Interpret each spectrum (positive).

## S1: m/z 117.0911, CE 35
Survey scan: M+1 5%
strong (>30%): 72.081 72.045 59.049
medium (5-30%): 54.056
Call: C6H13O2+; most likely C6H12O2 as [M+H]+. No structure assigned. Some main peaks are unassigned, so the spectrum may be mixed. tR 10.2 min.

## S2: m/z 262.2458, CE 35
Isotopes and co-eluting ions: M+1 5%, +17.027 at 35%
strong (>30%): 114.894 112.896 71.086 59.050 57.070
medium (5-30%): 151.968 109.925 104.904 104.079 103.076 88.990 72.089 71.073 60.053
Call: Composition C15H33O3+; not identified further. The selected precursor is its M+1 isotope peak. tR 10.2 min.

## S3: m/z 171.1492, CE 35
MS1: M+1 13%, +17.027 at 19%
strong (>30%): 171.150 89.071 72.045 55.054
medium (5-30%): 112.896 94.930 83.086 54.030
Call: [M+H]+ of C9H18N2O; best candidate, uncertain: 3-Cyclohexyl-1,1-dimethylurea, CN(C)C(=O)NC1CCCCC1. tR 10.3 min.
Chance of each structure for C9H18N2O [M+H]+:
3-Cyclohexyl-1,1-dimethylurea, CN(C)C(=O)NC1CCCCC1, p=60%
N,N,4,4,6-pentamethyl-5,6-dihydro-1,3-oxazin-2-amine, CC1CC(C)(C)N=C(N(C)C)O1, p=5%
not listed, p=35%
Fragment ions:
55.054 C4H7+
72.045 C3H6NO+ (C6H13N lost)
83.086 C6H11+ (C3H8N2O lost)
89.071 C3H9N2O+ (C6H10 lost)
171.150 precursor

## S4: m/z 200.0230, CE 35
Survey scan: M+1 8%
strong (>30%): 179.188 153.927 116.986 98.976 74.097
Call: Likely inorganic or metal-containing ion. tR 10.3 min.

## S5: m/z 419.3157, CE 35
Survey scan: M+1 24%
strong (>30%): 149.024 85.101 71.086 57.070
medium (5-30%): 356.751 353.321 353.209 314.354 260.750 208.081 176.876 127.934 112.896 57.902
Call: Candidate ion formulas, none certain: C26H43O4+ (52% of fragment height). If right, neutral C26H42O4, [M+H]+. Under C26H43O4+: main product ions: 149.024 C8H5O3+, 85.101 C6H13+, 71.086 C5H11+, 57.070 C4H9+. tR 10.2 min.

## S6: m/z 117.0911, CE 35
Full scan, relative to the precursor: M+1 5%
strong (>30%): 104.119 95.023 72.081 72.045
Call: C6H13O2+; most likely C6H12O2 as [M+H]+. No structure assigned. Some main peaks are unassigned, so the spectrum may be mixed. tR 10.3 min.

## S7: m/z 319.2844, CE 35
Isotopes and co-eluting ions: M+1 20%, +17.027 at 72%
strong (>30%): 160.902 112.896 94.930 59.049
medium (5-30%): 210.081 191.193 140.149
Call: Ion formula probably C18H39O4+. This ion alone may not settle the call. Some main peaks are unassigned, so the spectrum may be mixed. tR 10.2 min.

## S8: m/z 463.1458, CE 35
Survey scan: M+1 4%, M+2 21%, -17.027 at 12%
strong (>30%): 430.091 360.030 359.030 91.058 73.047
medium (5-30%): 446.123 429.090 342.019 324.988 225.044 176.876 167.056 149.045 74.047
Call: Likely siloxane background ion. tR 10.2 min.

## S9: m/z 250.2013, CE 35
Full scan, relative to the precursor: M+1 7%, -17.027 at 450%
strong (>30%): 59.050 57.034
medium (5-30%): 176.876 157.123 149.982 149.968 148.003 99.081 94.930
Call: Ion formula probably C12H28NO4+. tR 10.2 min.
Chance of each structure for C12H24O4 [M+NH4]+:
C=CCOCC(C)OCC(C)OCC(C)O, p=31%
2-[2-(2-prop-2-enoxypropoxy)propoxy]propan-1-ol, C=CCOC(C)COC(C)COC(C)CO, p=5%
not listed, p=64%
Fragment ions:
57.034 C3H5O+
59.050 C3H7O+
99.081 C6H11O+
157.123 C9H17O2+ (C3H11NO2 lost)

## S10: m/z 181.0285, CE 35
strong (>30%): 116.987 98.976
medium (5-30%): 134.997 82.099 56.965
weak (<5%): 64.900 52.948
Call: Likely inorganic or metal-containing ion. tR 10.3 min.

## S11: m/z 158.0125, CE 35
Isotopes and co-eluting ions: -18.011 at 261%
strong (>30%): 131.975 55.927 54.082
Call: Likely inorganic or metal-containing ion. A better scan would help confirm this. tR 10.2 min.

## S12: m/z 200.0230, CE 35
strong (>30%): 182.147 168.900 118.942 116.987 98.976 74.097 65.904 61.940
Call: Likely inorganic or metal-containing ion. tR 10.2 min.

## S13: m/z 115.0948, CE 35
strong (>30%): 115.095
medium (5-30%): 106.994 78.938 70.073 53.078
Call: Composition C6H12NO+; not identified further. The selected precursor is its M+1 isotope peak. The spectrum may be mixed. tR 10.3 min.

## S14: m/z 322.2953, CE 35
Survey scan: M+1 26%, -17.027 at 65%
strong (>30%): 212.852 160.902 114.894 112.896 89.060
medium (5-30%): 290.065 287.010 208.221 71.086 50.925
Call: No annotation. tR 10.2 min.

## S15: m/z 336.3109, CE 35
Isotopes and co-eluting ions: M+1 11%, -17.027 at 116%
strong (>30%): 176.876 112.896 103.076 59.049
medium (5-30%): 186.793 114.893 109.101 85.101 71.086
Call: Ion formula probably C18H42NO4+. Some main peaks are unassigned, so the spectrum may be mixed. tR 10.2 min.

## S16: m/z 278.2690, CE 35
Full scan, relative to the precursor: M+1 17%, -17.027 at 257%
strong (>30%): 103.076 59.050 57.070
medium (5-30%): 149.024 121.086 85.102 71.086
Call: [M+NH4]+ of C15H32O3; a weak lead is 1-[2-(2-methoxyethoxy)ethoxy]decane, CCCCCCCCCCOCCOCCOC or something close to it. Likely class: Organooxygen compounds. tR 10.3 min.
Chance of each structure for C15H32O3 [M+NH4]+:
1-[2-(2-methoxyethoxy)ethoxy]decane, CCCCCCCCCCOCCOCCOC, p=52%
2-(1-decoxypropan-2-yloxy)ethanol, CCCCCCCCCCOCC(C)OCCO, p=4%
not listed, p=44%
Fragment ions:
57.070 C4H9+
59.050 C3H7O+
71.086 C5H11+
85.102 C6H13+
103.076 C5H11O2+
121.086 C5H13O3+

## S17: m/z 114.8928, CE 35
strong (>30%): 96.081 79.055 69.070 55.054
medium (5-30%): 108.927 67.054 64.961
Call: Not annotated. The spectrum may be mixed. tR 10.3 min.

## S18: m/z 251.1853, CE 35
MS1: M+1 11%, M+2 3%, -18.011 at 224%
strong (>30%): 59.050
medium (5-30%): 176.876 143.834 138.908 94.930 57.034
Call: [M+H]+ of C12H26O5; best candidate, uncertain: Tetrapropylene glycol, CC(O)COC(C)COC(C)COC(C)CO. Likely class: Organooxygen compounds. tR 10.2 min.
Chance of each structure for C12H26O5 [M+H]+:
Tetrapropylene glycol, CC(O)COC(C)COC(C)COC(C)CO, p=52%
CC(O)COC(C)COCC(C)OCC(C)O, p=6%
1-[2-[2-(2-hydroxypropoxy)propoxy]propoxy]propan-2-ol, CC(O)COCC(C)OCC(C)OCC(C)O, p=5%
CC(O)COCC(C)OC(C)COCC(C)O, p=5%
3-[3-[3-(3-hydroxypropoxy)propoxy]propoxy]propan-1-ol, OCCCOCCCOCCCOCCCO, p=5%
not listed, p=27%
Fragment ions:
57.034 C3H5O+
59.050 C3H7O+

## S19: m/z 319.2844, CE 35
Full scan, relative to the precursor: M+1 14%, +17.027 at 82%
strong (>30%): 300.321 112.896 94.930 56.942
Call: Ion formula probably C18H39O4+. This ion alone may not settle the call. Some main peaks are unassigned, so the spectrum may be mixed. tR 10.3 min.

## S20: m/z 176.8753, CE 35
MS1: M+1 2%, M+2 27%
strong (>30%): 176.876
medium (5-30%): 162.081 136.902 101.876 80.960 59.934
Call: Likely inorganic or metal-containing ion. tR 10.2 min.

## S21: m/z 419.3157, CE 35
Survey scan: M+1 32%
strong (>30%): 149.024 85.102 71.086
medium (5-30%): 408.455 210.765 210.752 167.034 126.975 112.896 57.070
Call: Candidate ion formulas, none certain: C26H43O4+ (67% of fragment height). Under C26H43O4+: fragments: 167.034 C8H7O4+, 149.024 C8H5O3+, 85.102 C6H13+, 71.086 C5H11+, 57.070 C4H9+. tR 10.3 min.

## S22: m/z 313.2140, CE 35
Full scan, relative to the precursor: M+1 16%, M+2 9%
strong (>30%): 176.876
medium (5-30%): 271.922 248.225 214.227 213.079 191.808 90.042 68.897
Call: Composition C16H34KO3+; not identified further. This ion alone may not settle the call. Some main peaks are unassigned, so the spectrum may be mixed. tR 10.2 min.

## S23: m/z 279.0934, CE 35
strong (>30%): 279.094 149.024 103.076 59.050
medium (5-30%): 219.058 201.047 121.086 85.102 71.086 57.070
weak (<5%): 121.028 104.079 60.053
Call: Ion formula probably C18H16OP+. Some main peaks are unassigned, so the spectrum may be mixed. The spectrum may be mixed. tR 10.3 min.

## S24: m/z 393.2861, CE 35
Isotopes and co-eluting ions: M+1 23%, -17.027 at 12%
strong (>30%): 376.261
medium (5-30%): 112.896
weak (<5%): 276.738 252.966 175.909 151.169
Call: [M+NH4]+ of C21H33N3O3; best candidate, uncertain: CC(C)(C)C(=O)Nc1cc(NC(=O)C(C)(C)C)cc(NC(=O)C(C)(C)C)c1. Likely class: Benzene and substituted derivatives. A better scan would help confirm this. tR 10.2 min.
Chance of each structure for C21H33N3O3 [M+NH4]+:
CC(C)(C)C(=O)Nc1cc(NC(=O)C(C)(C)C)cc(NC(=O)C(C)(C)C)c1, p=55%
not listed, p=45%
Fragment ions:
376.261 C21H34N3O3+ (NH3 lost)

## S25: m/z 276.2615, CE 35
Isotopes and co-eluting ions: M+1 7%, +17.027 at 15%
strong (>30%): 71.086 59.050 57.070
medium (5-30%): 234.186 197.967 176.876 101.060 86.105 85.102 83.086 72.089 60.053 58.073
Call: C16H35O3+; most likely C16H34O3 as [M+H]+. No structure assigned. The selected precursor is its M+1 isotope peak. tR 10.2 min.

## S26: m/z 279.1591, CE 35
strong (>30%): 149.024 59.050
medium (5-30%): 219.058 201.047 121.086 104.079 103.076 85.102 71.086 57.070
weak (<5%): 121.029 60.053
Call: [M+H]+ of C16H22O4; a weak lead is Dibutyl phthalate, CCCCOC(=O)c1ccccc1C(=O)OCCCC or something close to it. Likely class: Benzene and substituted derivatives. The spectrum may be mixed. tR 10.2 min.
Chance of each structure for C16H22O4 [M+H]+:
Dibutyl phthalate, CCCCOC(=O)c1ccccc1C(=O)OCCCC, p=50%
Diisobutyl phthalate, CC(C)COC(=O)c1ccccc1C(=O)OCC(C)C, p=6%
MEHP, CCCCC(CC)COC(=O)c1ccccc1C(=O)O, p=5%
not listed, p=39%
Fragment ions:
57.070 C4H9+
59.050 C3H7O+
71.086 C5H11+
85.102 C6H13+
103.076 C5H11O2+
121.029 C7H5O2+
121.086 C5H13O3+
149.024 C8H5O3+

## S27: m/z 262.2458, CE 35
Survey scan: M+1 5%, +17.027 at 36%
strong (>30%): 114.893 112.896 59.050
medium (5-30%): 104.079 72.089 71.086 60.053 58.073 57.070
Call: Composition C15H33O3+; not identified further. The selected precursor is its M+1 isotope peak. tR 10.3 min.

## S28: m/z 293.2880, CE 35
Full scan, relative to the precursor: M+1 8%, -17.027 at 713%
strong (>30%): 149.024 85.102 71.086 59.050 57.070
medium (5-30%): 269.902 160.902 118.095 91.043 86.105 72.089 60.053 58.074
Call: C16H38NO3+; most likely C16H34O3 as [M+NH4]+. No structure assigned. The selected precursor is its M+1 isotope peak. tR 10.3 min.

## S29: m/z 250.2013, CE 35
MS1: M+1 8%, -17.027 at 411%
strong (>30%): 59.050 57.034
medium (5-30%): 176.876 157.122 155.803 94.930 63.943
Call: Ion formula probably C12H28NO4+. tR 10.3 min.
Chance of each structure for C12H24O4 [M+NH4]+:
C=CCOCC(C)OCC(C)OCC(C)O, p=31%
2-[2-(2-prop-2-enoxypropoxy)propoxy]propan-1-ol, C=CCOC(C)COC(C)COC(C)CO, p=5%
not listed, p=64%
Fragment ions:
57.034 C3H5O+
59.050 C3H7O+
157.122 C9H17O2+ (C3H11NO2 lost)

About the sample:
Organism: Vibrio cholerae
Acquired on: Thermo Fusion Orbitrap
Study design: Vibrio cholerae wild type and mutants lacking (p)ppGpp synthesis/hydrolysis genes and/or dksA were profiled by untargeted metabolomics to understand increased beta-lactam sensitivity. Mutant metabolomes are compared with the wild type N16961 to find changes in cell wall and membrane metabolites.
Material: bacterial cells
Strain: N16961 background
Method: hilic pos
Run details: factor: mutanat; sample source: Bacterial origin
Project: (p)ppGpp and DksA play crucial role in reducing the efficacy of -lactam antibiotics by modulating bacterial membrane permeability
